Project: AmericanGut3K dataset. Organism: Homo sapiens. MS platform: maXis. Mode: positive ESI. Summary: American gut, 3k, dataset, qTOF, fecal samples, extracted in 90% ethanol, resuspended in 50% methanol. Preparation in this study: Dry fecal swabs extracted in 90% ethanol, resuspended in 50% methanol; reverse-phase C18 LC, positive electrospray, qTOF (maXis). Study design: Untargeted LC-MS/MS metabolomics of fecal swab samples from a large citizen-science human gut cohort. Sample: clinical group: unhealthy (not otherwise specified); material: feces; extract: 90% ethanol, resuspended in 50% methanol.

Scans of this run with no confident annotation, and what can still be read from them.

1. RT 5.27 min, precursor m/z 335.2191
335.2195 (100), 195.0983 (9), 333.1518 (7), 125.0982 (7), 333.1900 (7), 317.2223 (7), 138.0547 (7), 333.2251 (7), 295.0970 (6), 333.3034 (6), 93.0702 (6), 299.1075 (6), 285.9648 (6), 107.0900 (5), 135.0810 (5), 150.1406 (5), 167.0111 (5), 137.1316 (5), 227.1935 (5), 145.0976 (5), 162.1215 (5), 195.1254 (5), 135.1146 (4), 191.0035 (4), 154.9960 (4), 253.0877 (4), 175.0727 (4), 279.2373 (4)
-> Main product ions: 195.0983 C9H16NaO3+, 135.0810 C9H11O+, 93.0702 C7H9+. Best ion formula, uncertain: C18H32NaO4+.

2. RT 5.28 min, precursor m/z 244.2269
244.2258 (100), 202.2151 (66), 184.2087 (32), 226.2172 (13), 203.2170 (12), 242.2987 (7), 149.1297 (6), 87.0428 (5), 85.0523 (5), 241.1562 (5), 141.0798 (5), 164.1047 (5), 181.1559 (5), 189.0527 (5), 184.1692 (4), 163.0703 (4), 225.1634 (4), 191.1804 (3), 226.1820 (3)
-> The ion is C14H30NO2+. A better scan would help confirm this.

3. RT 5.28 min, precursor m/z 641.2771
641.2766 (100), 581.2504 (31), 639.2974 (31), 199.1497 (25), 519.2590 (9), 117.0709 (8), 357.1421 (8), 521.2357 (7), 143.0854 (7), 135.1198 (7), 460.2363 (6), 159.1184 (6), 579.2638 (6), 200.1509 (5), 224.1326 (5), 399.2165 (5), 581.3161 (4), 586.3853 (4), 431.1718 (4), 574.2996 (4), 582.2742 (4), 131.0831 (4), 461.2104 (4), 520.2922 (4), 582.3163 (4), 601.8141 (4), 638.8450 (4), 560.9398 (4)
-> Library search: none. No formula scored well. Low-mass fragments fit 143.0854 C11H11+.

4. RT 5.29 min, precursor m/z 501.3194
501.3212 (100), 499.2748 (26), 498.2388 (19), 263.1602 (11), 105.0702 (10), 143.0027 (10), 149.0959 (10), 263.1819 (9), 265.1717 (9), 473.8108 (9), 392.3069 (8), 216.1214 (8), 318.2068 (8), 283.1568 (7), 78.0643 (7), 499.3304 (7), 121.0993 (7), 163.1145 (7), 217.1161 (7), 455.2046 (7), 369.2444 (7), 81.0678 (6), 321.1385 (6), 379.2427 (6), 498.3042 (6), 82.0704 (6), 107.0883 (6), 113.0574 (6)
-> Best ion formula, uncertain: C30H45O6+. A better scan would help confirm this.

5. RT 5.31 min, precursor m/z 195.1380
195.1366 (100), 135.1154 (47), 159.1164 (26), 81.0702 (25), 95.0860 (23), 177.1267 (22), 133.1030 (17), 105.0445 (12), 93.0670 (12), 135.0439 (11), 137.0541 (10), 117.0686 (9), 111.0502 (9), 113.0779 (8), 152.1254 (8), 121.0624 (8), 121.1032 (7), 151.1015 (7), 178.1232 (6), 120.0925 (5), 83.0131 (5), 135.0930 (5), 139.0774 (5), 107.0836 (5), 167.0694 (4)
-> Peaks explained: 159.1164 C12H15+, 95.0860 C7H11+, 81.0702 C6H9+. C12H19O2+; most likely C12H18O2 as [M+H]+. No structure assigned.

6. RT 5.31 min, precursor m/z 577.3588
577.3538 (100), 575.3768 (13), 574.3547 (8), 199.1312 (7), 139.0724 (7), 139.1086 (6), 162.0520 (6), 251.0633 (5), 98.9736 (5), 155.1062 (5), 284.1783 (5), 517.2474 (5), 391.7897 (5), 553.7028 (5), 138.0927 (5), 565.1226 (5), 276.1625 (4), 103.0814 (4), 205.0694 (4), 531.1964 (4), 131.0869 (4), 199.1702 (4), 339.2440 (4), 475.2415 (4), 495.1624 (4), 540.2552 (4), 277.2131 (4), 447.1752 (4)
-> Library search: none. No formula scored well. Low-mass fragments fit 155.1062 C9H15O2+.

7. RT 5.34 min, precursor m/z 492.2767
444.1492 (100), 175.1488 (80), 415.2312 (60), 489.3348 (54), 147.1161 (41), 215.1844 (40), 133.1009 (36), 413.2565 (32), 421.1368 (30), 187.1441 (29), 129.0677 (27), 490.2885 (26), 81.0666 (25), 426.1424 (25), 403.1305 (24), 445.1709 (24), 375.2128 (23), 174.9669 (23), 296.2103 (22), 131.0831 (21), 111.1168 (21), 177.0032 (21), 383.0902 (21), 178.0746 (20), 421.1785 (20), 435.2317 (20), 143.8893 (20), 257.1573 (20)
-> Best ion formula, uncertain: C27H42NO5S+. A better scan would help confirm this. Much of the strong signal is not assigned to this ion.

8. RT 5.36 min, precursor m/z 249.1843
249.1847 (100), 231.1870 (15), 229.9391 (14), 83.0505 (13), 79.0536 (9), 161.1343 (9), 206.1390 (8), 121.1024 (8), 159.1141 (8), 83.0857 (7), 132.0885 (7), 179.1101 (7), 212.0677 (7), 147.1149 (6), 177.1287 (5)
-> Best ion formula, uncertain: C16H25O2+. A better scan would help confirm this.

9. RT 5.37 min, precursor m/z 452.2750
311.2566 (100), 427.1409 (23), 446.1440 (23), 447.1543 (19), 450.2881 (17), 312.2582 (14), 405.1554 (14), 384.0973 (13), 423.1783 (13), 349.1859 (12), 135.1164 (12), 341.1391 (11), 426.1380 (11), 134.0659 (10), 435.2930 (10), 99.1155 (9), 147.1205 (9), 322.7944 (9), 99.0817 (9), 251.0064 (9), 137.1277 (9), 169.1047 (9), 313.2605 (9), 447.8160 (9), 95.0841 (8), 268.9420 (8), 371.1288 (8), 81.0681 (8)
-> Best ion formula, uncertain: C23H38N3O6+.

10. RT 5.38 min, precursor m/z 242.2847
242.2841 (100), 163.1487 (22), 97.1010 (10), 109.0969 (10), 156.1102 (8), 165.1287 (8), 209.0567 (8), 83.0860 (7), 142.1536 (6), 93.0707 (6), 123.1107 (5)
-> The ion is C16H36N+. A better scan would help confirm this.

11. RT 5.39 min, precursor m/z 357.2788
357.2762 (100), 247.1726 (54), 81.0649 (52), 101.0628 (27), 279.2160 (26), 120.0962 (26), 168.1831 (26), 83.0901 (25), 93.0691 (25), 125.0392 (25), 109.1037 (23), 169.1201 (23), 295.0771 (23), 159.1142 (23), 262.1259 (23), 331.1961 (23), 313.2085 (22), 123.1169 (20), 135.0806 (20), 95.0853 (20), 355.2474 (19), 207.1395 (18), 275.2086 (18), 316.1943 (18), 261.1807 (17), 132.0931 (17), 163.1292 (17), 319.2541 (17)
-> Best ion formula, uncertain: C24H37O2+. A better scan would help confirm this.

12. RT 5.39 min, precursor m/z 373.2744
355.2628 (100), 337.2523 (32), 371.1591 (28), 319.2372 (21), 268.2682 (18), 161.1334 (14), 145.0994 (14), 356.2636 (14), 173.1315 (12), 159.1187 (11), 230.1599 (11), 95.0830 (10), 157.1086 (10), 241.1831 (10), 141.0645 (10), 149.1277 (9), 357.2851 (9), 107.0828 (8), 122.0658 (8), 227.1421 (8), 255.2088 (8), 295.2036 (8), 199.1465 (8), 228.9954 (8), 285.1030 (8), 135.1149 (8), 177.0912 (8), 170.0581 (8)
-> Main product ions: 355.2628 C24H35O2+, 337.2523 C24H33O+. The ion is C24H37O3+.

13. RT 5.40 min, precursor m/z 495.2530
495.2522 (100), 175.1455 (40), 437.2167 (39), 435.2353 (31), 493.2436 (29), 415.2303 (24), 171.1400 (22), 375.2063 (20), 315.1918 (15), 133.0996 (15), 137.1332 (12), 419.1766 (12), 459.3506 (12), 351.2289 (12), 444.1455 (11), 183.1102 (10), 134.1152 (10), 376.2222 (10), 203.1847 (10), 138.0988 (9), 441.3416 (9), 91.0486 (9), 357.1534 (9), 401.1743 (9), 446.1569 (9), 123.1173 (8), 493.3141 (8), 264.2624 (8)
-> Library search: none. No formula scored well.

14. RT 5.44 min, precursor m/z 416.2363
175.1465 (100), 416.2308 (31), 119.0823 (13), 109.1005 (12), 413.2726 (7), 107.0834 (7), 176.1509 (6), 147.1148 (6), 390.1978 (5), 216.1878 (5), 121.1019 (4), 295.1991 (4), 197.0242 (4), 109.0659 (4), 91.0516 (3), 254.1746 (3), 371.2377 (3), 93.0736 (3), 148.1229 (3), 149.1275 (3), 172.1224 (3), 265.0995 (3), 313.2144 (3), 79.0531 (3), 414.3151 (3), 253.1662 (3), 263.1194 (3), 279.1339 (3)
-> Best ion formula, uncertain: C23H34N3O2S+. A better scan would help confirm this.

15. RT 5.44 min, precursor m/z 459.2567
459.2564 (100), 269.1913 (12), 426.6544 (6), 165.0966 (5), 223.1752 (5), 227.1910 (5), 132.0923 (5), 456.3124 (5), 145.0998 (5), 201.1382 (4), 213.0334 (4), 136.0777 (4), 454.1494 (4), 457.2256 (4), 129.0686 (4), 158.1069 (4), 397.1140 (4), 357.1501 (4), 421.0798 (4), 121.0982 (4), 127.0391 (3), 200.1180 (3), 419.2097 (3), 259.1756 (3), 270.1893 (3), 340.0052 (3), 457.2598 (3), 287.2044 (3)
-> Best ion formula, uncertain: C21H40NaO9+. Another ion of the same compound would help confirm this.

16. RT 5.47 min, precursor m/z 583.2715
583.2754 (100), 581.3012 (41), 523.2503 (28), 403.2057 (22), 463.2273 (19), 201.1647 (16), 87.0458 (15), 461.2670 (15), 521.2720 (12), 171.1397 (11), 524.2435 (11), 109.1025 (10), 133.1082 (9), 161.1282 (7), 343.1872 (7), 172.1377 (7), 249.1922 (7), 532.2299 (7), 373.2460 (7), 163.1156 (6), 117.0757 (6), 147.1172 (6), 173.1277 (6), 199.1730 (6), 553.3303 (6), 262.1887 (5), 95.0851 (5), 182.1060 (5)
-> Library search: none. No formula scored well. Mass differences fit C2H4O2 to 523.2503. Low-mass fragments fit 161.1282 C7H17N2O2+, 147.1172 C11H15+, 95.0851 C7H11+.

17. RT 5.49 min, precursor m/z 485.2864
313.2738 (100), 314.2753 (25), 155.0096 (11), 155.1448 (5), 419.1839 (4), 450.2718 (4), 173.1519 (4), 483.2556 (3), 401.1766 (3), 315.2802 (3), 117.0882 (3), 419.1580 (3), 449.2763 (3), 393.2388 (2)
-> Assigned ions: 313.2738 C19H37O3+, 155.0096 C3H8O5P+. Likely the lipid LPG 16:0 (C22H45O9P, [M+H]+).

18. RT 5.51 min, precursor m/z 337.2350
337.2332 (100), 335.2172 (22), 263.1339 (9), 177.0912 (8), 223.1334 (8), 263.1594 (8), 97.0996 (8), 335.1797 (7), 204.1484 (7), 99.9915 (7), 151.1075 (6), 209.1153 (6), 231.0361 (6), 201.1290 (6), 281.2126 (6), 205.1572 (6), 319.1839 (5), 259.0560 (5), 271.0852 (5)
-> Best ion formula, uncertain: C18H34NaO4+. A better scan would help confirm this.

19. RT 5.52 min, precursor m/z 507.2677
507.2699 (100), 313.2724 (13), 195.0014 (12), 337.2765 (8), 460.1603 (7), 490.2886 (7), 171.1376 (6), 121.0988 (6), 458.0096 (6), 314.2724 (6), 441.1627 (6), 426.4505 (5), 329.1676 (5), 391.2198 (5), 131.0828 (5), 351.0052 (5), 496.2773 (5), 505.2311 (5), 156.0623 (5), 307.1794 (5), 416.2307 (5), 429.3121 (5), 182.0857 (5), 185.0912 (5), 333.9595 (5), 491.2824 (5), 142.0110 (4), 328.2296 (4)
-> Best ion formula, uncertain: C22H45NaO9P+. Another ion of the same compound would help confirm this.
